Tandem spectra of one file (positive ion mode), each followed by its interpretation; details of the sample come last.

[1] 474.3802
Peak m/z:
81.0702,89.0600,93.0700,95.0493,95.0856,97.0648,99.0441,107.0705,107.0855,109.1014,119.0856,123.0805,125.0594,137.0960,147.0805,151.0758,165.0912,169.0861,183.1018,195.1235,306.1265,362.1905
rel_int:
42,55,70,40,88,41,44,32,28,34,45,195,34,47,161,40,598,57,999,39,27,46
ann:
C6H9+,-,C7H9+,C6H7O+,C7H11+,C6H9O+,C5H7O2+,-,-,-,C9H11+,-,-,C9H13O+,C10H11O+,-,C10H13O2+,C9H13O3+,C10H15O3+,-,-,-
Annotation: Best ion formula, uncertain: C26H52NO6+. Another ion of the same compound would help confirm this. RT 11.5 min.

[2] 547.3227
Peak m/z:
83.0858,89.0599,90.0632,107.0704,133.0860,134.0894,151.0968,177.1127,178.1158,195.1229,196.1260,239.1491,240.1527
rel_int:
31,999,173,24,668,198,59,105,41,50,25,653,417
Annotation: Fragments with one fitting formula: 151.0968 C6H15O4+, 89.0599 C4H9O2+. Commonly read as 89.0599 (polyethylene glycol unit), though other structures fit. RT 11.2 min.

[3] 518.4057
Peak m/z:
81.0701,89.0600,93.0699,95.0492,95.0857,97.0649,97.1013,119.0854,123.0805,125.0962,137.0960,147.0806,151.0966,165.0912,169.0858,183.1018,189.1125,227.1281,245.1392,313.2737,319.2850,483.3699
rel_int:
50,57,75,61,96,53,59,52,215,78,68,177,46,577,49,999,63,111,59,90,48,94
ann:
C6H9+,-,C7H9+,C6H7O+,C7H11+,C6H9O+,C7H13+,C9H11+,-,C8H13O+,C9H13O+,C10H11O+,C6H15O4+,C10H13O2+,C9H13O3+,C10H15O3+,C9H17O4+,C12H19O4+,C12H21O5+,C19H37O3+,C18H39O4+,C28H51O6+ loss of H2O + NH3
Annotation: Best ion formula, uncertain: C28H56NO7+. This scan alone may not settle the call. RT 11.4 min.

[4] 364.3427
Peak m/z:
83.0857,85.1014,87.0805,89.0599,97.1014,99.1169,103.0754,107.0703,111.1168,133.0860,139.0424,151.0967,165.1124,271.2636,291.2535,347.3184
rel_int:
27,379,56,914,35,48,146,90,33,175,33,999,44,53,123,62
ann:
-,C6H13+,C5H11O+,-,-,C7H15+,C5H11O2+,C4H11O3+,-,-,-,C6H15O4+,C7H17O4+,C17H35O2+ loss of C3H11NO2,C16H35O4+ loss of C4H11N,-
Annotation: [M+NH4]+ of C20H42O4; a weak lead is 2-[2-(2-tetradecoxyethoxy)ethoxy]ethanol, CCCCCCCCCCCCCCOCCOCCOCCO or something close to it. RT 11.3 min.
Candidates for C20H42O4 [M+NH4]+, with the chance of each: 2-[2-(2-tetradecoxyethoxy)ethoxy]ethanol, CCCCCCCCCCCCCCOCCOCCOCCO 0.59; not listed 0.41

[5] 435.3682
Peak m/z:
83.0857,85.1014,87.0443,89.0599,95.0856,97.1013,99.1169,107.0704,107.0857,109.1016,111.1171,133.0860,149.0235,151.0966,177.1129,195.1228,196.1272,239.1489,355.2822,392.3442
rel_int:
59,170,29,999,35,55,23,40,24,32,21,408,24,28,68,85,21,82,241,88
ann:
C6H11+,C6H13+,-,-,-,C7H13+,-,C4H11O3+,-,-,-,-,-,-,-,C8H19O5+,-,C10H23O6+,-,-
Annotation: [M+H]+ of C24H50O6; a weak lead is CCCCCCCCCCCCCCOCCOCCOCCOCCOCCO or something close to it. Likely class: Organooxygen compounds. RT 11.4 min.
Candidates for C24H50O6 [M+H]+, with the chance of each: CCCCCCCCCCCCCCOCCOCCOCCOCCOCCO 0.55; not listed 0.45

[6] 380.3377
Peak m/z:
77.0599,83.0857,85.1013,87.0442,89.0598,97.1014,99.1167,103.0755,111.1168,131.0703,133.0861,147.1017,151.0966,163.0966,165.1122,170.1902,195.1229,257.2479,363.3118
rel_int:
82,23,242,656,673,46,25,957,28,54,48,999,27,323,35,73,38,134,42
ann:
C3H9O2+,-,C6H13+,C4H7O2+,-,C7H13+,-,C5H11O2+,-,C6H11O3+,-,C7H15O3+,-,C7H15O4+,-,C11H24N+,-,-,C20H43O5+ loss of NH3
Annotation: Likely formula C20H42O5 ([M+NH4]+, ion C20H46NO5+). RT 11.3 min.
Candidates for C20H42O5 [M+NH4]+, with the chance of each: 3,6,9,12-Tetraoxatetracosan-1-ol, CCCCCCCCCCCCOCCOCCOCCOCCO 0.26; 1-[2-[2-[2-(2-methoxyethoxy)ethoxy]ethoxy]ethoxy]undecane, CCCCCCCCCCCOCCOCCOCCOCCOC 0.05; not listed 0.69

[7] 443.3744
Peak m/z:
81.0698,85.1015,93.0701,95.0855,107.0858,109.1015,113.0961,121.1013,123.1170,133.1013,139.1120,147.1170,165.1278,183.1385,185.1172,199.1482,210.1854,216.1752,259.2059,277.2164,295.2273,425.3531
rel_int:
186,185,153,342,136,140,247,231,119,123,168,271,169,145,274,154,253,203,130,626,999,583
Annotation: Fragments with one fitting formula: 165.1278 C11H17O+, 147.1170 C11H15+, 139.1120 C9H15O+, 123.1170 C9H15+, 113.0961 C7H13O+, 109.1015 C8H13+, 107.0858 C8H11+, 95.0855 C7H11+, 93.0701 C7H9+, 85.1015 C6H13+, 81.0698 C6H9+. RT 11.5 min.

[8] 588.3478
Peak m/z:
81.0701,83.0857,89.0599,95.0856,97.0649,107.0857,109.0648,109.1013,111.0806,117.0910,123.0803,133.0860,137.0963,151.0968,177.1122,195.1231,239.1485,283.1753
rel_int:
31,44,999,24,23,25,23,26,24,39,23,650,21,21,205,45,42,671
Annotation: Fragments with one fitting formula: 89.0599 C4H9O2+. Commonly read as 89.0599 (polyethylene glycol unit), though other structures fit. RT 11.2 min.

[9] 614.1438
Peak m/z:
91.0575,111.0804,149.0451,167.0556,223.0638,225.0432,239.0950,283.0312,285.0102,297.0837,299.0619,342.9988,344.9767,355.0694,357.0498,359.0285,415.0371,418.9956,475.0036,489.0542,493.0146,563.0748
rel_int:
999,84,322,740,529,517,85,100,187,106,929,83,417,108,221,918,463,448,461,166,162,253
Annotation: Reads as siloxane background ion. RT 11.5 min.

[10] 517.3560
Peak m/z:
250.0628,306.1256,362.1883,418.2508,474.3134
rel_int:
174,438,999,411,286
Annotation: Ranked ion formulas (unconfirmed): C31H50ClN2O2+ (100% of fragment height). RT 11.3 min.

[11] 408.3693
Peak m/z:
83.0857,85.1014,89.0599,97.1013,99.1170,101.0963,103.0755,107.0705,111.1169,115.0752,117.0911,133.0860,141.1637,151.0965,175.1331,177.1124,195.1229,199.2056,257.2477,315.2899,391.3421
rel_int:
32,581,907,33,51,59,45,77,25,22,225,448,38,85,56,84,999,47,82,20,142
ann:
-,C6H13+,-,-,C7H15+,C6H13O+,C5H11O2+,C4H11O3+,-,-,C6H13O2+,-,-,C6H15O4+,C9H19O3+,-,C8H19O5+,C13H27O+,-,-,C22H47O5+ loss of NH3
Annotation: [M+NH4]+ of C22H46O5; a weak lead is 2-[2-[2-(2-tetradecoxyethoxy)ethoxy]ethoxy]ethanol, CCCCCCCCCCCCCCOCCOCCOCCOCCO or something close to it. RT 11.3 min.
Candidates for C22H46O5 [M+NH4]+, with the chance of each: CCCCCCCCCCOCC(C)OCC(C)OCC(C)OCC(C)O 0.25; 2-[2-[2-(2-tetradecoxyethoxy)ethoxy]ethoxy]ethanol, CCCCCCCCCCCCCCOCCOCCOCCOCCO 0.14; 1-[2-[2-[2-(2-butoxyethoxy)ethoxy]ethoxy]ethoxy]decane, CCCCCCCCCCOCCOCCOCCOCCOCCCC 0.10; not listed 0.51

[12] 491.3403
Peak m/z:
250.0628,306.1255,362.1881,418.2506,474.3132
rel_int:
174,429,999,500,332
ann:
C12H13NO3P+,C16H21NO3P+,C20H29NO3P+,C24H37NO3P+ loss of C4H11N,C28H45NO3P+ loss of NH3
Annotation: Best ion formula, uncertain: C28H48N2O3P+. Another ion of the same compound would help confirm this. RT 11.3 min.

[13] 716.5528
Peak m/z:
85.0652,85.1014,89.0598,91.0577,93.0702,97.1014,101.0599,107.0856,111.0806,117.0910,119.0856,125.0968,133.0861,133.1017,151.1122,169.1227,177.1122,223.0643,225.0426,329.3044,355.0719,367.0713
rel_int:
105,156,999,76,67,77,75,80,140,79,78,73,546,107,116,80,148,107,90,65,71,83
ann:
C5H9O+,C6H13+,C4H9O2+,-,C7H9+,C7H13+,C5H9O2+,C8H11+,C7H11O+,C6H13O2+,C9H11+,C8H13O+,-,-,C10H15O+,C10H17O2+,C8H17O4+,-,-,C20H41O3+,-,-
Annotation: Likely formula C36H74O12 ([M+NH4]+, ion C36H78NO12+). RT 11.3 min.

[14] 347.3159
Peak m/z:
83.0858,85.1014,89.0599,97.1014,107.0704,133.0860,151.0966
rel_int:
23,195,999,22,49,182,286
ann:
-,C6H13+,-,-,C4H11O3+,-,C6H15O4+
Annotation: [M+H]+ of C20H42O4; probably 2-[2-(2-tetradecoxyethoxy)ethoxy]ethanol, CCCCCCCCCCCCCCOCCOCCOCCO or a near isomer. Likely class: Organooxygen compounds. RT 11.4 min.
Candidates for C20H42O4 [M+H]+, with the chance of each: 2-[2-(2-tetradecoxyethoxy)ethoxy]ethanol, CCCCCCCCCCCCCCOCCOCCOCCO 0.72; not listed 0.28

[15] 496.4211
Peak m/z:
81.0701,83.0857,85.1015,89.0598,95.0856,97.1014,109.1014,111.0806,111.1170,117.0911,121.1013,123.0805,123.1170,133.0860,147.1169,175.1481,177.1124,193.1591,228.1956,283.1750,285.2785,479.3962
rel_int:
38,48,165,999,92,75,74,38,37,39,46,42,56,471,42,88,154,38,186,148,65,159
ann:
-,C6H11+,C6H13+,-,C7H11+,C7H13+,C8H13+,-,-,-,-,-,C9H15+,-,C11H15+,C13H19+,-,-,C13H26NO2+,C12H27O7+,-,-
Annotation: [M+NH4]+ of C26H54O7; a weak lead is 3,6,9,12,15,18-Hexaoxadotriacontan-1-ol, CCCCCCCCCCCCCCOCCOCCOCCOCCOCCOCCO or something close to it. RT 11.4 min.
Candidates for C26H54O7 [M+NH4]+, with the chance of each: 3,6,9,12,15,18-Hexaoxadotriacontan-1-ol, CCCCCCCCCCCCCCOCCOCCOCCOCCOCCOCCO 0.56; not listed 0.44

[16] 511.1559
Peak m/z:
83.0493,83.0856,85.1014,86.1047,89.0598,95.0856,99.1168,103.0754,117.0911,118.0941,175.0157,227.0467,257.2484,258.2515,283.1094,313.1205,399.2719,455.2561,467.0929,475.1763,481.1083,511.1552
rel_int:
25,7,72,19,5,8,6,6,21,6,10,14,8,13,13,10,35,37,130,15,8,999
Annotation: Fragments with one fitting formula: 117.0911 C6H13O2+, 95.0856 C7H11+, 85.1014 C6H13+, 83.0856 C6H11+, 83.0493 C5H7O+. RT 11.5 min.

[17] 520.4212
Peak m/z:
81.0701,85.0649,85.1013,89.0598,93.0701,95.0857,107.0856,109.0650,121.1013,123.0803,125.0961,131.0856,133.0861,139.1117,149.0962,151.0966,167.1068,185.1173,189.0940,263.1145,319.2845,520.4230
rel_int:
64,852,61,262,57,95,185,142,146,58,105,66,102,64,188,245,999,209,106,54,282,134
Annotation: Ranked ion formulas (unconfirmed): C28H58NO7+ (96% of fragment height). Top candidate: [M+NH4]+ of C28H54O7. Under C28H58NO7+: assigned ions: 319.2845 C18H39O4+, 185.1173 C10H17O3+, 167.1068 C10H15O2+, 151.0966 C6H15O4+, 149.0962 C10H13O+, 139.1117 C9H15O+, 131.0856 C10H11+, 125.0961 C8H13O+, 109.0650 C7H9O+, 107.0856 C8H11+, 95.0857 C7H11+, 93.0701 C7H9+, 85.1013 C6H13+, 85.0649 C5H9O+, 81.0701 C6H9+. RT 11.3 min.

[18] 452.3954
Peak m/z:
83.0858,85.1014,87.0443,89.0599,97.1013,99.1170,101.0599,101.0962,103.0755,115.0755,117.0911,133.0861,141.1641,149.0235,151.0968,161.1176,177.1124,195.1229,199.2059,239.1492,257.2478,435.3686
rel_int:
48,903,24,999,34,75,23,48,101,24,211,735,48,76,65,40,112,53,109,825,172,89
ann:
C6H11+,C6H13+,-,-,-,C7H15+,-,C6H13O+,C5H11O2+,-,C6H13O2+,-,C10H21+,-,C6H15O4+,C8H17O3+,-,C8H19O5+,C13H27O+,C10H23O6+,-,C24H51O6+ loss of NH3
Annotation: [M+NH4]+ of C24H50O6; a weak lead is CCCCCCCCCCCCCCOCCOCCOCCOCCOCCO or something close to it. RT 11.3 min.
Candidates for C24H50O6 [M+NH4]+, with the chance of each: CCCCCCCCCCCCCCOCCOCCOCCOCCOCCO 0.69; not listed 0.31

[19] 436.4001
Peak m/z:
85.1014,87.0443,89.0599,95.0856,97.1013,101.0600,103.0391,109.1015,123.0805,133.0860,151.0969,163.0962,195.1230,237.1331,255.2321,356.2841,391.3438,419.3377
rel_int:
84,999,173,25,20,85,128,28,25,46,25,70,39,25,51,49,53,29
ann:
C6H13+,C4H7O2+,-,-,-,C5H9O2+,C4H7O3+,-,-,-,-,C7H15O4+,-,-,-,-,-,-
Annotation: Likely formula C24H50O5 ([M+NH4]+, ion C24H54NO5+). This scan alone may not settle the call. RT 11.4 min.
Candidates for C24H50O5 [M+NH4]+, with the chance of each: 2-[2-[2-(2-hexadecoxyethoxy)ethoxy]ethoxy]ethanol, CCCCCCCCCCCCCCCCOCCOCCOCCOCCO 0.36; not listed 0.64

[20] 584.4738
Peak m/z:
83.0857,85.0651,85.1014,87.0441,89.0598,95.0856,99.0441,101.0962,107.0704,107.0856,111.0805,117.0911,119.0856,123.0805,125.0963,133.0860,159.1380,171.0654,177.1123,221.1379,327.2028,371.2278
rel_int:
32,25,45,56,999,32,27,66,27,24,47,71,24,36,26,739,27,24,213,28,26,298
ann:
-,-,C6H13+,C4H7O2+,C4H9O2+,-,-,C6H13O+,-,-,C7H11O+,C6H13O2+,-,-,-,-,-,-,C8H17O4+,-,-,C16H35O9+
Annotation: [M+NH4]+ of C30H62O9; a weak lead is CCCCCCCCCCCCCCOCCOCCOCCOCCOCCOCCOCCOCCO or something close to it. RT 11.2 min.
Candidates for C30H62O9 [M+NH4]+, with the chance of each: CCCCCCCCCCCCCCOCCOCCOCCOCCOCCOCCOCCOCCO 0.57; not listed 0.43

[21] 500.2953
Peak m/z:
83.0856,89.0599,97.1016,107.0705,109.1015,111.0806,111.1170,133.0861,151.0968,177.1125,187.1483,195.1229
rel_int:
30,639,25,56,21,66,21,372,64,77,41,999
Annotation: Fragments with one fitting formula: 151.0968 C6H15O4+, 111.0806 C7H11O+, 107.0705 C4H11O3+, 89.0599 C4H9O2+. Commonly read as 89.0599 (polyethylene glycol unit), though other structures fit. RT 11.3 min.

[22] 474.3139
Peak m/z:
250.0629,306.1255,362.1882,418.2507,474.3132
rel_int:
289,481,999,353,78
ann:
C12H13NO3P+,C16H21NO3P+,C20H29NO3P+,C24H37NO3P+ loss of C4H8,precursor
Annotation: Best ion formula, uncertain: C28H45NO3P+. RT 11.3 min.
Candidates for C28H44NO3P [M+H]+, with the chance of each: CC(C)(C)c1ccc(OP(N)(=O)Oc2ccc(C(C)(C)C)cc2C(C)(C)C)c(C(C)(C)C)c1 (in silico) 0.18; not listed 0.82

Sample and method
Source given for the study: environmental samples
Instrument: Q Exactive
Preparation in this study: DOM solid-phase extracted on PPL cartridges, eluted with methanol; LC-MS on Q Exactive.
Sample: material: seawater dissolved organic matter (PPL extract); setting: water depth 900 m; extract: PPL solid-phase extraction, methanol
Dataset: DOM - Patagonia Fjord
